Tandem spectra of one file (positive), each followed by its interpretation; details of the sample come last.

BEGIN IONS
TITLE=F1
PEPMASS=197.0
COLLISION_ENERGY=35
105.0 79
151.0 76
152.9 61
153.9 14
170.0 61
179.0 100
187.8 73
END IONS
Likely inorganic or metal-containing ion. The spectrum may be mixed. Elutes at 9.6 min.

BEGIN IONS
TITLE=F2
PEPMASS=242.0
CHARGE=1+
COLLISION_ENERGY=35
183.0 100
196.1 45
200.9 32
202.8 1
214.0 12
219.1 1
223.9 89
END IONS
Likely inorganic or metal-containing ion. Elutes at 10.1 min.

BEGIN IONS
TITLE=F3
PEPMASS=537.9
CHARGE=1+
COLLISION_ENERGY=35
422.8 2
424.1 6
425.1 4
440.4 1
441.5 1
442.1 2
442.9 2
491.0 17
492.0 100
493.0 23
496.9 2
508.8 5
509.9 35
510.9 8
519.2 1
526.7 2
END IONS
Likely inorganic or metal-containing ion. Elutes at 9.7 min.

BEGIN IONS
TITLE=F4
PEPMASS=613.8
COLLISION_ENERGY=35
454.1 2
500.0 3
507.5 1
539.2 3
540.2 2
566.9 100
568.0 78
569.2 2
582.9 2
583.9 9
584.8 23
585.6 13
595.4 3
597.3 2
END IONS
Likely inorganic or metal-containing ion. The spectrum may be mixed. Elutes at 10.1 min.

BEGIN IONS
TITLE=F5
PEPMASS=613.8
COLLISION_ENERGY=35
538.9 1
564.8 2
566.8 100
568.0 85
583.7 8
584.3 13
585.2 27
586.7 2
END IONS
Likely inorganic or metal-containing ion. The spectrum may be mixed. Elutes at 9.7 min.

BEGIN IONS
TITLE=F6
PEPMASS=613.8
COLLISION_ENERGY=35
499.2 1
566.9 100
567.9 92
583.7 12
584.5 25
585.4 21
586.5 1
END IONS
Likely inorganic or metal-containing ion. The spectrum may be mixed. Elutes at 9.4 min.

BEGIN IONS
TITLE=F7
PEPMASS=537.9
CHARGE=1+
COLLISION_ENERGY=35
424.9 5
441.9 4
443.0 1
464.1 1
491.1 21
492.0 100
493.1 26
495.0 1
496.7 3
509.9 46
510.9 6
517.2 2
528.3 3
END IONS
Likely inorganic or metal-containing ion. This scan alone may not settle the call. Elutes at 9.6 min.

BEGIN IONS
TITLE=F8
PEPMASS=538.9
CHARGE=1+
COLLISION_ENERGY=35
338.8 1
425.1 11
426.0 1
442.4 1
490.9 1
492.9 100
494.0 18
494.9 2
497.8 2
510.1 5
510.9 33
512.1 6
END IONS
Likely inorganic or metal-containing ion. The spectrum may be mixed. Elutes at 9.8 min.

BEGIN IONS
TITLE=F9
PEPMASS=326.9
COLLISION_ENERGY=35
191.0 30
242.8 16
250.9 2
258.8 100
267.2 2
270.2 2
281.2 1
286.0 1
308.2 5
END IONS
Likely inorganic or metal-containing ion. Elutes at 10.6 min.

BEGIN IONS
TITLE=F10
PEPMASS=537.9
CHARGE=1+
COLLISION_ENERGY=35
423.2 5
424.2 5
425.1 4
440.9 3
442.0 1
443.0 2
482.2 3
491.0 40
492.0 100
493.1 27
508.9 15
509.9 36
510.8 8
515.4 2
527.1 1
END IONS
Likely inorganic or metal-containing ion. This scan alone may not settle the call. Elutes at 9.7 min.

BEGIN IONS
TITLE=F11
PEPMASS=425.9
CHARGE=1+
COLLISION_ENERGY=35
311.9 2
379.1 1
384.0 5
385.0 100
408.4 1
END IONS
Likely inorganic or metal-containing ion. Elutes at 10.1 min.

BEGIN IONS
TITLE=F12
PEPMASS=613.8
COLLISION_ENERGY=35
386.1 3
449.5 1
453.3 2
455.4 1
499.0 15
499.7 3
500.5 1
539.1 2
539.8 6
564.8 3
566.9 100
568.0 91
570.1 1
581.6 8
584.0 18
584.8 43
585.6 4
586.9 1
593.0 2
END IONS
Likely inorganic or metal-containing ion. The spectrum may be mixed. Elutes at 10.1 min.

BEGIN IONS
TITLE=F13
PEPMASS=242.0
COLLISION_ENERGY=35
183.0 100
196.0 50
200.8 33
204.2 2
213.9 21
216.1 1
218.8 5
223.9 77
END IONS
Likely inorganic or metal-containing ion. This scan alone may not settle the call. Elutes at 10.1 min.

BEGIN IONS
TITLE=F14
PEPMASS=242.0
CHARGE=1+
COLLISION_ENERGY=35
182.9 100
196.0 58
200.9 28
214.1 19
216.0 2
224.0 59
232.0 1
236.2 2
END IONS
Likely inorganic or metal-containing ion. Elutes at 9.7 min.

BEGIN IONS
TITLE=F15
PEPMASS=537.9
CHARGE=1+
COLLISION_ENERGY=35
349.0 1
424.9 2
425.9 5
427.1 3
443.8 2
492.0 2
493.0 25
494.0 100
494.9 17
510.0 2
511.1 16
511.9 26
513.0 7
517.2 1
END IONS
Likely inorganic or metal-containing ion. This scan alone may not settle the call. Elutes at 9.7 min.

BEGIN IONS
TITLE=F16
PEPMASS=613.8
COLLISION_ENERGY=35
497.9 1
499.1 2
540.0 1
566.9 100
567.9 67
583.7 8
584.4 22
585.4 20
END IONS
Likely inorganic or metal-containing ion. The spectrum may be mixed. Elutes at 9.5 min.

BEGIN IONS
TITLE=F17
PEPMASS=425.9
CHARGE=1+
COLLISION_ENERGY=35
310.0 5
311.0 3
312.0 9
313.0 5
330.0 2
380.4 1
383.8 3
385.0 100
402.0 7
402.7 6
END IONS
Likely inorganic or metal-containing ion. Elutes at 9.7 min.

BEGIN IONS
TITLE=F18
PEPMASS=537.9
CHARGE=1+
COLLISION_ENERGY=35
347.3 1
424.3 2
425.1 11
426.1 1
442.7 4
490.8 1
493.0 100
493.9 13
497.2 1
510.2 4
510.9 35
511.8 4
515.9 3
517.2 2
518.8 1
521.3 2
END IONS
Likely inorganic or metal-containing ion. Elutes at 10.1 min.

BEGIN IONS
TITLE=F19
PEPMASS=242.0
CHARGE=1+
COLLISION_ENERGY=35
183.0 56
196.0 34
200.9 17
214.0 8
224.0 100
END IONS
Likely inorganic or metal-containing ion. Elutes at 9.7 min.

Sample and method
Listed for the study as a whole: food metagenome, blank sample
Instrument: LTQ-FT (Thermo Fisher Scientific)
Sample: organism: food metagenome; food: Tofu
Study: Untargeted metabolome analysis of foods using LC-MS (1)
